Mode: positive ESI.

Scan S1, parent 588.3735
m=89.060 i=999 <C4H9O2+>
m=87.044 i=562 <C4H7O2+>
m=59.050 i=511 <C3H7O+>
m=133.086 i=483
m=331.263 i=360 <C22H35O2+>
m=131.070 i=339 <C6H11O3+>
m=95.085 i=302 <C7H11+>
m=81.070 i=289 <C6H9+>
m=121.101 i=241 <C9H13+>
m=71.086 i=212 <C5H11+>
m=109.101 i=203 <C8H13+>
m=135.117 i=199 <C10H15+>
m=57.070 i=174 <C4H9+>
m=107.085 i=171 <C8H11+>
m=67.055 i=165 <C5H7+>
m=133.101 i=157
m=161.132 i=156 <C12H17+>
m=93.070 i=151 <C7H9+>
m=177.112 i=151 <C8H17O4+>
m=147.117 i=146 <C11H15+>
m=447.348 i=133 <C28H47O4+ loss of C2H7NO6>
m=119.085 i=130 <C9H11+>
Which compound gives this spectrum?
Best ion formula, uncertain: C30H54NO10+. RT = 437 s

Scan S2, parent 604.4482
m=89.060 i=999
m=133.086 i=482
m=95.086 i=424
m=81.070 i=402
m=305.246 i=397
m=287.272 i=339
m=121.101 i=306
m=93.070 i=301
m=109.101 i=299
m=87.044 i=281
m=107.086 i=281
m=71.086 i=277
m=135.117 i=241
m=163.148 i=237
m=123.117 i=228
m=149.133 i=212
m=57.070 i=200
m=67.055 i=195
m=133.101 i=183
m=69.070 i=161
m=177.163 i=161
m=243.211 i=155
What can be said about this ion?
Low-mass fragments fit 163.148 C12H19+, 149.133 C11H17+, 135.117 C10H15+, 123.117 C9H15+, 121.101 C9H13+, 109.101 C8H13+, 107.086 C8H11+, 95.086 C7H11+, 93.070 C7H9+, 89.060 C4H9O2+, 87.044 C4H7O2+, 81.070 C6H9+, 71.086 C5H11+, 69.070 C5H9+, 67.055 C5H7+, 57.070 C4H9+. Commonly read as 89.060 (polyethylene glycol unit), though other structures fit. No formula scored well. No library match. RT = 438 s

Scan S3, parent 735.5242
m=89.060 i=999 <C4H9O2+>
m=735.524 i=837 <C37H76NaO12+ precursor>
m=133.086 i=462
m=87.044 i=433 <C4H7O2+>
m=71.086 i=248 <C5H11+>
m=85.101 i=167 <C6H13+>
m=95.086 i=152 <C7H11+>
m=57.070 i=143 <C4H9+>
m=177.113 i=139 <C8H17O4+>
m=73.029 i=133 <C3H5O2+>
m=133.101 i=130
m=93.070 i=127 <C7H9+>
m=91.054 i=123 <C7H7+>
m=81.070 i=119 <C6H9+>
m=121.101 i=114 <C9H13+>
m=447.346 i=112
m=105.070 i=103 <C8H9+>
m=67.055 i=101 <C5H7+>
m=107.085 i=91 <C8H11+>
m=121.065 i=89 <C8H9O+>
m=79.054 i=88 <C6H7+>
m=59.050 i=82 <C3H7O+>
Annotation?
Best ion formula, uncertain: C37H76NaO12+. Another ion of the same compound would help confirm this. RT = 438 s

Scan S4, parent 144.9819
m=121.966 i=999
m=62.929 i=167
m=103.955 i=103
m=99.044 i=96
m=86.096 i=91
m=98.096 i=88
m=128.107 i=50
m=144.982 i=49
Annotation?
Reads as inorganic or metal-containing ion. RT = 439 s

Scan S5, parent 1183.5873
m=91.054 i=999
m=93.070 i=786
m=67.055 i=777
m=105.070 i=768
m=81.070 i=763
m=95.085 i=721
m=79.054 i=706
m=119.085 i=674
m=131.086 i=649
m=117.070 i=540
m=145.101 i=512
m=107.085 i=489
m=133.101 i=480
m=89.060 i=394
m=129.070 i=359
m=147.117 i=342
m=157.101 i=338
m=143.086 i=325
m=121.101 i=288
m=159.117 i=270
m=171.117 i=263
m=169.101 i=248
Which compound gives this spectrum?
Low-mass fragments fit 171.117 C13H15+, 169.101 C13H13+, 159.117 C12H15+, 157.101 C12H13+, 147.117 C11H15+, 145.101 C11H13+, 143.086 C11H11+, 131.086 C10H11+, 129.070 C10H9+, 121.101 C9H13+, 119.085 C9H11+, 117.070 C9H9+, 107.085 C8H11+, 105.070 C8H9+, 95.085 C7H11+, 93.070 C7H9+, 91.054 C7H7+, 89.060 C4H9O2+, 81.070 C6H9+, 79.054 C6H7+, 67.055 C5H7+. Commonly read as 91.054 (benzyl or tropylium), 89.060 (polyethylene glycol unit), though other structures fit. No formula scored well. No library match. RT = 439 s

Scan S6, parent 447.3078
m=447.307 i=999 <C25H44NaO5+ precursor>
m=136.076 i=34
m=321.167 i=29 <C16H26NaO5+ loss of C9H18>
m=165.055 i=27 <C9H9O3+>
m=182.081 i=23
m=95.085 i=17 <C7H11+>
m=81.070 i=10 <C6H9+>
m=121.101 i=10 <C9H13+>
m=321.132 i=8
m=109.101 i=7 <C8H13+>
m=85.028 i=7 <C4H5O2+>
m=123.116 i=7 <C9H15+>
m=205.195 i=7 <C15H25+>
m=183.099 i=6 <C8H16NaO3+>
m=97.101 i=6 <C7H13+>
m=105.069 i=6 <C8H9+>
m=201.165 i=5
m=89.060 i=5
m=133.101 i=5
m=155.068 i=5 <C6H12NaO3+>
Which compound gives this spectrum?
C25H44NaO5+; most likely C25H44O5 as [M+Na]+. No structure assigned. Another ion of the same compound would help confirm this. RT = 439 s

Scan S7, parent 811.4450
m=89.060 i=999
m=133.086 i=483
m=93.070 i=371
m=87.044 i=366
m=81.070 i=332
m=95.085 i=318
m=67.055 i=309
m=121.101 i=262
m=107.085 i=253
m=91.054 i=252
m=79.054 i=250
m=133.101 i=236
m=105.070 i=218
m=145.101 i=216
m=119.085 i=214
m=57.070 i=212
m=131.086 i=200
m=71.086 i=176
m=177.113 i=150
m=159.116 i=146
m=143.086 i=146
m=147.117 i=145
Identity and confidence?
Low-mass fragments fit 159.116 C12H15+, 147.117 C11H15+, 145.101 C11H13+, 143.086 C11H11+, 131.086 C10H11+, 121.101 C9H13+, 119.085 C9H11+, 107.085 C8H11+, 105.070 C8H9+, 95.085 C7H11+, 93.070 C7H9+, 91.054 C7H7+, 89.060 C4H9O2+, 87.044 C4H7O2+, 81.070 C6H9+, 79.054 C6H7+, 71.086 C5H11+, 67.055 C5H7+, 57.070 C4H9+. Commonly read as 91.054 (benzyl or tropylium), 89.060 (polyethylene glycol unit), though other structures fit. No formula scored well. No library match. RT = 440 s

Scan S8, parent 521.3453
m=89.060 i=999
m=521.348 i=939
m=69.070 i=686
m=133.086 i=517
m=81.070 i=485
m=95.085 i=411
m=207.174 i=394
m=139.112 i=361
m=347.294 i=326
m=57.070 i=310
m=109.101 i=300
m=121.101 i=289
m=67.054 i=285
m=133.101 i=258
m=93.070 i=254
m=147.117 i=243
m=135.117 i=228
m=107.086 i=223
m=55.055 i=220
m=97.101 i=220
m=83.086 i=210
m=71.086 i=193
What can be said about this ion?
Low-mass fragments fit 147.117 C11H15+, 139.112 C9H15O+, 135.117 C10H15+, 121.101 C9H13+, 109.101 C8H13+, 107.086 C8H11+, 97.101 C7H13+, 95.085 C7H11+, 93.070 C7H9+, 89.060 C4H9O2+, 83.086 C6H11+, 81.070 C6H9+, 71.086 C5H11+, 69.070 C5H9+, 67.054 C5H7+, 57.070 C4H9+, 55.055 C4H7+. Commonly read as 89.060 (polyethylene glycol unit), though other structures fit. Formula candidates: C30H49O7+, score 0.33. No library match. RT = 440 s

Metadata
Source: Homo sapiens
Instrument: Q Exactive
Study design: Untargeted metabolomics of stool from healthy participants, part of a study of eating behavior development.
Clinical group: healthy
Material: stool
Extract: ethanol-water (9:1)
Method: C18 RP-UHPLC, Q Exactive, positive mode
Project: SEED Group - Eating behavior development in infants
Tags: Metabolomics
